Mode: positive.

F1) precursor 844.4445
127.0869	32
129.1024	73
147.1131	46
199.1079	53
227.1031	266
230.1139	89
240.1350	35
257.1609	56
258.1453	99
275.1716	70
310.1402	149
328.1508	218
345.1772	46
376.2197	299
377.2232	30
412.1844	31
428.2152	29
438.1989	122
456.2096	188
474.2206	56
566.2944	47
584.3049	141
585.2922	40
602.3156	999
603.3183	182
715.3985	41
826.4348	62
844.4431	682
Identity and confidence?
Best ion formula, uncertain: C36H62N9O14+. RT 1.9 min.

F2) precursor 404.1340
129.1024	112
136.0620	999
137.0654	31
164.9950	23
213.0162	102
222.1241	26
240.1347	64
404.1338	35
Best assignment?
Ion C14H23N5O7P+, likely [M+H]+ of C14H22N5O7P; structure open. Class: Purine nucleotides. RT 1.9 min.
Candidates for C14H22N5O7P [M+H]+, with the chance of each: CCCCOC1C(OP(=O)(O)O)C(CO)OC1n1cnc2c(N)ncnc21 (in silico): 7%; B-Factor, CCCCOP(=O)(O)OC1C(CO)OC(n2cnc3c(N)ncnc32)C1O: 6%; CCCCOP(=O)(O)OC1C(O)C(CO)OC1n1cnc2c(N)ncnc21 (in silico): 3%; something else: 84%

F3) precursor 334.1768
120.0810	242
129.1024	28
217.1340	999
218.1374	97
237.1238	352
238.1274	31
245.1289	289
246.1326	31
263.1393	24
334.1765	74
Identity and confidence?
Tentatively Pro-Phe-Ala, CC(NC(=O)C(Cc1ccccc1)NC(=O)C1CCCN1)C(=O)O or a related isomer (C17H23N3O4, [M+H]+). Class: Polypeptides. RT 1.9 min.
Candidates for C17H23N3O4 [M+H]+, with the chance of each: Pro-Phe-Ala, CC(NC(=O)C(Cc1ccccc1)NC(=O)C1CCCN1)C(=O)O: 39%; something else: 61%

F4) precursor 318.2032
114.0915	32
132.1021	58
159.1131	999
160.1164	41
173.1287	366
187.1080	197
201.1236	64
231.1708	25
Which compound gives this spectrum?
Fragments: 173.1287 C8H17N2O2+, 159.1131 C7H15N2O2+. Ion C14H28N3O5+, likely [M+H]+ of C14H27N3O5; structure open. RT 2.0 min.
Candidates for C14H27N3O5 [M+H]+, with the chance of each: Ser-Val-Leu, CC(C)CC(NC(=O)C(NC(=O)C(N)CO)C(C)C)C(=O)O: 25%; Ser-Val-Ile, CCC(C)C(NC(=O)C(NC(=O)C(N)CO)C(C)C)C(=O)O: 12%; something else: 63%

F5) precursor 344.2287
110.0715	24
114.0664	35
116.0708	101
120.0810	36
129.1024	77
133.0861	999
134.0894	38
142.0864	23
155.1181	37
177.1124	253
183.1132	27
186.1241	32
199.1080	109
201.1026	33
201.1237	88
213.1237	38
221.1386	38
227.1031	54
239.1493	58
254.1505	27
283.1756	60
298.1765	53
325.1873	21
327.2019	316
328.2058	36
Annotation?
Neutral losses: NH3 to 327.2019. Assigned ions: 327.2019 C14H31O8+, 133.0861 C6H13O3+. [M+NH4]+ of C14H30O8, probably heptaethylene glycol, OCCOCCOCCOCCOCCOCCOCCO. RT 2.0 min.
Candidates for C14H30O8 [M+NH4]+, with the chance of each: heptaethylene glycol, OCCOCCOCCOCCOCCOCCOCCO: 79%; something else: 21%

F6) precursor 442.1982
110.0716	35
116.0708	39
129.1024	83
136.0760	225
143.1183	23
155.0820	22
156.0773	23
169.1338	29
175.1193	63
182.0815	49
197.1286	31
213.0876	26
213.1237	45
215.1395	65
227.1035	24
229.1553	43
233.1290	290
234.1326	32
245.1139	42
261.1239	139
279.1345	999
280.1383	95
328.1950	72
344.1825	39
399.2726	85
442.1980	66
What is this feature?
Tentatively Pro-Tyr-Tyr, O=C(O)C(Cc1ccc(O)cc1)NC(=O)C(Cc1ccc(O)cc1)NC(=O)C1CCCN1 or a related isomer (C23H27N3O6, [M+H]+). RT 2.0 min.
Candidates for C23H27N3O6 [M+H]+, with the chance of each: Pro-Tyr-Tyr, O=C(O)C(Cc1ccc(O)cc1)NC(=O)C(Cc1ccc(O)cc1)NC(=O)C1CCCN1: 38%; something else: 62%

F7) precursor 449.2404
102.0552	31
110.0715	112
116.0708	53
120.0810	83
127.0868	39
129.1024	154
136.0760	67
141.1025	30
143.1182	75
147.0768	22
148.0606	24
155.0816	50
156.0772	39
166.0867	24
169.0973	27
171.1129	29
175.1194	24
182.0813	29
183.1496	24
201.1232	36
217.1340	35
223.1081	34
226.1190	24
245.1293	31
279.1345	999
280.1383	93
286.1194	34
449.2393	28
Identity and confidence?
Ion C22H33N4O6+, likely [M+H]+ of C22H32N4O6; structure open. RT 2.0 min.

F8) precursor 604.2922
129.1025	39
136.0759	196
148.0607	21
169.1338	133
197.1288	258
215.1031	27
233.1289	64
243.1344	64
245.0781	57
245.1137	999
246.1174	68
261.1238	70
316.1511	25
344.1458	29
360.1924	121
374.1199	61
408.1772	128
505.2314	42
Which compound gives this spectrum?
Low-mass fragments fit 169.1338 C9H17N2O+, 136.0759 C8H10NO+. No confident formula. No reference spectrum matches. RT 2.0 min.

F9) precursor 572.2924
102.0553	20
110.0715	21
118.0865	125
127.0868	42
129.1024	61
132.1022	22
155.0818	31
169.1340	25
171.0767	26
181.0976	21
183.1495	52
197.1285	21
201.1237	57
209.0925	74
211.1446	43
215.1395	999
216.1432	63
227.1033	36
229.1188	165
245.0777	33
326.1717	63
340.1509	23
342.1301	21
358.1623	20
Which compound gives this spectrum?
Ion C25H42N5O10+, likely [M+H]+ of C25H41N5O10; structure open. RT 2.0 min.

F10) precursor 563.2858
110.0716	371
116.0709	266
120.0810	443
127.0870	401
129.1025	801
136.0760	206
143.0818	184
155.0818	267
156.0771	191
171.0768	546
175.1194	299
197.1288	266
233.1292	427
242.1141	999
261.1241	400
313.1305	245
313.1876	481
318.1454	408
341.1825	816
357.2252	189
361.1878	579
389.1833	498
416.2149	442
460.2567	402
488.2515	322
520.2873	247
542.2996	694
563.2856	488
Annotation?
Ion C26H39N6O8+, likely [M+H]+ of C26H38N6O8; structure open. Class: Carboxylic acids and derivatives. RT 2.0 min.
Candidates for C26H38N6O8 [M+H]+, with the chance of each: CC(NC(=O)CNC(=O)C1CC(O)CN1C(=O)C(N)Cc1ccccc1)C(=O)NC(C(=O)NCC(=O)O)C(C)C (in silico): 18%; something else: 82%

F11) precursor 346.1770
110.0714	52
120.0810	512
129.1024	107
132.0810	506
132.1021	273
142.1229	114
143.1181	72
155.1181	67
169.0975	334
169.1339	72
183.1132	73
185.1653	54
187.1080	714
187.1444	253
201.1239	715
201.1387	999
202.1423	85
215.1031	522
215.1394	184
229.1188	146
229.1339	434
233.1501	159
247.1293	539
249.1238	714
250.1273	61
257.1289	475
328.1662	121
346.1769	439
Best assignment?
Neutral losses: H2O to 328.1662. Low-mass fragments fit 169.0975 C8H13N2O2+, 142.1229 C8H16NO+, 132.1021 C6H14NO2+, 132.0810 C9H10N+, 120.0810 C8H10N+. Ranked ion formulas (unconfirmed): C18H24N3O4+ (score 0.34, explains 91%). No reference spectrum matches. RT 2.0 min.

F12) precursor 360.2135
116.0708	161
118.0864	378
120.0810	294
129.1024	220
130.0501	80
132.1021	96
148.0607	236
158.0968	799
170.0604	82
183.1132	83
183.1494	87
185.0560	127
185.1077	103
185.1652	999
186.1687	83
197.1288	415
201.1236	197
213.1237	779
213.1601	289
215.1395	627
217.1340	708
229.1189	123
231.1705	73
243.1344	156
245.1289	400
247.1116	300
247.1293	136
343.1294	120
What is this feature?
Assigned ions: 185.1652 C10H21N2O+, 158.0968 C11H12N+. Tentatively Leu-Glu-Val, CC(C)CC(N)C(=O)NC(CCC(=O)O)C(=O)NC(C(=O)O)C(C)C or a related isomer (C16H29N3O6, [M+H]+). RT 2.1 min.

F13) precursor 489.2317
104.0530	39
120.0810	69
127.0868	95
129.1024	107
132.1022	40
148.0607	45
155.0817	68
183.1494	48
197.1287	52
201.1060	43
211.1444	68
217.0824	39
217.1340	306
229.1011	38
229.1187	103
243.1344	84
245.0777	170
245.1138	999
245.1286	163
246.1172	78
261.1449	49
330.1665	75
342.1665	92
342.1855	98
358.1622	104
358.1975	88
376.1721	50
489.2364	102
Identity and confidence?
Best ion formula, uncertain: C22H34N4NaO7+. Another ion of the same compound would help confirm this. RT 2.1 min.

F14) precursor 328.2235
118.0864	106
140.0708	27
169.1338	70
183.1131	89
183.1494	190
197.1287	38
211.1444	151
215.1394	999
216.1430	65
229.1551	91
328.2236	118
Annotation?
Tentatively CCC(C)C(NC(=O)C1CCCN1C(=O)C(N)C(C)C)C(=O)O or a related isomer (C16H29N3O4, [M+H]+). RT 2.1 min.
Candidates for C16H29N3O4 [M+H]+, with the chance of each: Ile-Pro-Val, CCC(C)C(N)C(=O)N1CCCC1C(=O)NC(C(=O)O)C(C)C: 28%; Leu-Pro-Val, CC(C)CC(N)C(=O)N1CCCC1C(=O)NC(C(=O)O)C(C)C: 14%; Diprotin B, CC(C)CC(NC(=O)C1CCCN1C(=O)C(N)C(C)C)C(=O)O: 8%; CCC(C)C(NC(=O)C1CCCN1C(=O)C(N)C(C)C)C(=O)O: 6%; something else: 44%

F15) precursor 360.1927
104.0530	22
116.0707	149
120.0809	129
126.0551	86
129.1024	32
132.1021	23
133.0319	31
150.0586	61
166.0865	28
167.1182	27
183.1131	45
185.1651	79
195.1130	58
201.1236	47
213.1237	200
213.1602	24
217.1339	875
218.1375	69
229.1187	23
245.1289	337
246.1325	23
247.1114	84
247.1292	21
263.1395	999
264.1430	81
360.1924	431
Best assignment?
Tentatively Pro-Pro-Phe, O=C(O)C(Cc1ccccc1)NC(=O)C1CCCN1C(=O)C1CCCN1 or a related isomer (C19H25N3O4, [M+H]+). Class: Polypeptides. RT 2.1 min.
Candidates for C19H25N3O4 [M+H]+, with the chance of each: Pro-Pro-Phe, O=C(O)C(Cc1ccccc1)NC(=O)C1CCCN1C(=O)C1CCCN1: 54%; Pro-Phe-Pro, O=C(NC(Cc1ccccc1)C(=O)N1CCCC1C(=O)O)C1CCCN1: 7%; Phe-Pro-Pro, NC(Cc1ccccc1)C(=O)N1CCCC1C(=O)N1CCCC1C(=O)O: 3%; something else: 36%

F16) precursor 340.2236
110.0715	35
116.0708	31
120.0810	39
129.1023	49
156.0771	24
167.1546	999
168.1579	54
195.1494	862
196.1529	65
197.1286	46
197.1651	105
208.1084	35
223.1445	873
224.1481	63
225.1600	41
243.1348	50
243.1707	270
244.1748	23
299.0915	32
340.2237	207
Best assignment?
Best ion formula, uncertain: C17H30N3O4+. RT 2.2 min.

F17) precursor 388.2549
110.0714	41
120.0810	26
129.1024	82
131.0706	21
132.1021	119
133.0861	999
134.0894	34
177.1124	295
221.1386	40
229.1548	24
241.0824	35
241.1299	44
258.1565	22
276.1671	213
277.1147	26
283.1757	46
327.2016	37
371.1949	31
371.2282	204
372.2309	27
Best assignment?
Neutral losses: NH3 to 371.2282. [M+NH4]+ of C16H34O9, probably Octaethylene glycol, OCCOCCOCCOCCOCCOCCOCCOCCO. RT 2.2 min.
Candidates for C16H34O9 [M+NH4]+, with the chance of each: Octaethylene glycol, OCCOCCOCCOCCOCCOCCOCCOCCO: 87%; something else: 13%

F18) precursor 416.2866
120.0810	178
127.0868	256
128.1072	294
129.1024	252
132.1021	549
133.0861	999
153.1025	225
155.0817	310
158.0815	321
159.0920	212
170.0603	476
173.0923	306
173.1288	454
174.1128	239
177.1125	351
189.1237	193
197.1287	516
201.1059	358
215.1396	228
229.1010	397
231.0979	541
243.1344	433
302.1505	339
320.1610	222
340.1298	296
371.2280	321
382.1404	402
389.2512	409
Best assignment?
Neutral losses: C2H7N to 371.2280. Best ion formula, uncertain: C18H42NO9+. A better scan would help confirm this. Some main peaks are unassigned, so the spectrum may be mixed. RT 2.2 min.

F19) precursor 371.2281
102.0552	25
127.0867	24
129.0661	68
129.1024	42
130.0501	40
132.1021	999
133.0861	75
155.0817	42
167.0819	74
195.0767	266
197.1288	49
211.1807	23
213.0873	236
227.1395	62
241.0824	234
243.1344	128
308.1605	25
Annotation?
Peaks explained: 213.0873 C9H13N2O4+, 195.0767 C9H11N2O3+, 132.1021 C6H14NO2+. Best ion formula, uncertain: C17H31N4O5+. RT 2.2 min.

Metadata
Organism or sample type: Variovorax sp. GV004
MS platform: Q Exactive
Preparation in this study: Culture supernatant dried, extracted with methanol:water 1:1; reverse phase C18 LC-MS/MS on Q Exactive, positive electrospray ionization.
Sample metadata: medium: R2A; method: C18 reverse phase, positive mode, Q Exactive; material: culture supernatant; strain: Variovorax sp. GV004; extract: methanol-water (1:1)
Data set: Populus trees 153 microbial isolates
MassIVE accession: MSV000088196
